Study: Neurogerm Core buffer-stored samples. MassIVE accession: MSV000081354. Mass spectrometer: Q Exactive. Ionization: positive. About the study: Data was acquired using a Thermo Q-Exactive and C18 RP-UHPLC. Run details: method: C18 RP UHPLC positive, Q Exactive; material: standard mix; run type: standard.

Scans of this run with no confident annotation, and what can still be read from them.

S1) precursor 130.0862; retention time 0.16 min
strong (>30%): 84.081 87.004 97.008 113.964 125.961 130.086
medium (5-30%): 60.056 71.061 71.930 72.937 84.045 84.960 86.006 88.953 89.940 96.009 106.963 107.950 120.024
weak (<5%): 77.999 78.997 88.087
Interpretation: Ion formula C6H12NO2+; adduct and structure open. Much of the strong signal is not assigned to this ion.

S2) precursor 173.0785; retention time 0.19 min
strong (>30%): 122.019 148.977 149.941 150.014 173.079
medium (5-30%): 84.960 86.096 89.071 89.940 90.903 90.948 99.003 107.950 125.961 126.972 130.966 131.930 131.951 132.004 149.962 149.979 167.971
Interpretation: Best ion formula, uncertain: C6H14NaO4+. The call may need more than this one scan. Much of the strong signal is not assigned to this ion.

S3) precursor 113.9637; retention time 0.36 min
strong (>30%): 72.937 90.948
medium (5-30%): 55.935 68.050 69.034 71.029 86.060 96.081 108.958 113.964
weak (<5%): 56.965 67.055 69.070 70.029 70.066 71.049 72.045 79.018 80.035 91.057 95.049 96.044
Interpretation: Reads as iron adduct ion (FeC2H4NO+). (p = 0.97)

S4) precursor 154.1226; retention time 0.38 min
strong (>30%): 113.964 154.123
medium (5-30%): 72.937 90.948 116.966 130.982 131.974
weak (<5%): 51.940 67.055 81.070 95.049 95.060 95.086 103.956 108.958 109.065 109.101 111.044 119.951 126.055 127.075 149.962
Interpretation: Best ion formula, uncertain: C9H16NO+. This scan alone may not settle the call. Much of the strong signal is not assigned to this ion.

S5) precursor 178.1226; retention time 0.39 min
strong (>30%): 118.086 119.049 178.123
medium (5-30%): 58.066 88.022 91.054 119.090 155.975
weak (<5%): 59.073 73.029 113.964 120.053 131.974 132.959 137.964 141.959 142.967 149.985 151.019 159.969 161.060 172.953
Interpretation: Tentatively trimethyl(phenacyl)azanium, C[N+](C)(C)CC(=O)c1ccccc1 or a related isomer (C11H16NO, [M]+). (p = 0.52).
Ranked candidates for C11H16NO [M]+: trimethyl(phenacyl)azanium, C[N+](C)(C)CC(=O)c1ccccc1, p=42%; something else, p=58%
Peak formulas, by exact mass: 58.066 C3H8N+; 91.054 C7H7+ loss of C4H9NO; 119.049 C8H7O+ loss of C3H9N; 178.123 C11H16NO+ precursor

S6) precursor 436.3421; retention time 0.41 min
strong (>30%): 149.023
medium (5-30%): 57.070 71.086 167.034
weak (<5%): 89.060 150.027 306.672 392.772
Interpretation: Ion C26H46NO4+, likely [M+NH4]+ of C26H42O4; structure open. Likely class: Benzene and substituted derivatives. (p = 0.93).
Ranked candidates for C26H42O4 [M+NH4]+: Dinonyl phthalate, CCCCCCCCCOC(=O)c1ccccc1C(=O)OCCCCCCCCC, p=11%; Octyl decyl phthalate, CCCCCCCCCCOC(=O)c1ccccc1C(=O)OCCCCCCCC, p=5%; 1-O-heptyl 2-O-undecyl benzene-1,2-dicarboxylate, CCCCCCCCCCCOC(=O)c1ccccc1C(=O)OCCCCCCC, p=4%; bis(2-ethylheptyl) benzene-1,2-dicarboxylate, CCCCCC(CC)COC(=O)c1ccccc1C(=O)OCC(CC)CCCCC, p=3%; something else, p=77%
Peak formulas, by exact mass: 57.070 C4H9+; 71.086 C5H11+; 149.023 C8H5O3+; 167.034 C8H7O4+

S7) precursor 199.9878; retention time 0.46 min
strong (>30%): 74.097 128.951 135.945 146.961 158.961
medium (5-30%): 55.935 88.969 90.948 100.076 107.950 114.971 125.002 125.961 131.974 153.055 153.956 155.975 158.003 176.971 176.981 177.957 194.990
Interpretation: Reads as iron adduct ion (FeC5H8N2O3+). (p = 0.95)

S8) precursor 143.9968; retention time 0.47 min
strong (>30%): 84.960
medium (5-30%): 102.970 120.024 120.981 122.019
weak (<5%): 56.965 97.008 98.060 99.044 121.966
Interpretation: Reads as inorganic or metal-containing ion. (p = 0.80)

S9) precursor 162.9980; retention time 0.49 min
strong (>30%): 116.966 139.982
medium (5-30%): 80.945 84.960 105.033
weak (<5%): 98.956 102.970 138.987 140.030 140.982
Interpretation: Reads as inorganic or metal-containing ion. (p = 0.80)

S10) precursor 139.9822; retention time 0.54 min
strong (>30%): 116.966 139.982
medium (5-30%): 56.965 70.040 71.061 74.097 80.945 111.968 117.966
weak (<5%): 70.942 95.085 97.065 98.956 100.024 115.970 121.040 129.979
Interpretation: Reads as inorganic or metal-containing ion. This scan alone may not settle the call. (p = 0.78)

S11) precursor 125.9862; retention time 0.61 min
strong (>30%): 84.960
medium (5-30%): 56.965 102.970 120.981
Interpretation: Reads as calcium adduct ion (CaC3H4NO2+). (p = 0.65)

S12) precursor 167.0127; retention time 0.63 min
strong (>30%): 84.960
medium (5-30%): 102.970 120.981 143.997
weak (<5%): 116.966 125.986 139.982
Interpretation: Reads as inorganic or metal-containing ion. (p = 0.80)

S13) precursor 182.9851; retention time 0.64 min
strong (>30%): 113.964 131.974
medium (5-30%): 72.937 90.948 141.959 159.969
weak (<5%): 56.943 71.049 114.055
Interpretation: Reads as inorganic or metal-containing ion. (p = 0.80)

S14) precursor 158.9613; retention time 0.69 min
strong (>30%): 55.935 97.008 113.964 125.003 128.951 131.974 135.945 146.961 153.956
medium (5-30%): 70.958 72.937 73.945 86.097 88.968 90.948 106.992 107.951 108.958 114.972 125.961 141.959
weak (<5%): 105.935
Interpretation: Reads as inorganic or metal-containing ion. (p = 0.80)

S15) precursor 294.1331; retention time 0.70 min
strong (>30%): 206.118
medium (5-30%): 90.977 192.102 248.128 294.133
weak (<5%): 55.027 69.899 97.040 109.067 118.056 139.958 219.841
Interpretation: Ion C15H20NO5+, likely [M+H]+ of C15H19NO5; structure open. (p = 0.79).
Ranked candidates for C15H19NO5 [M+H]+: 2-[(2-acetyloxy-2-phenylacetyl)amino]-3-methylbutanoic acid, CC(=O)OC(C(=O)NC(C(=O)O)C(C)C)c1ccccc1, p=26%; something else, p=74%
Peak formulas, by exact mass: 192.102 C11H14NO2+; 206.118 C12H16NO2+ loss of C3H4O3; 248.128 C14H18NO3+ loss of CH2O2; 294.133 C15H20NO5+ precursor
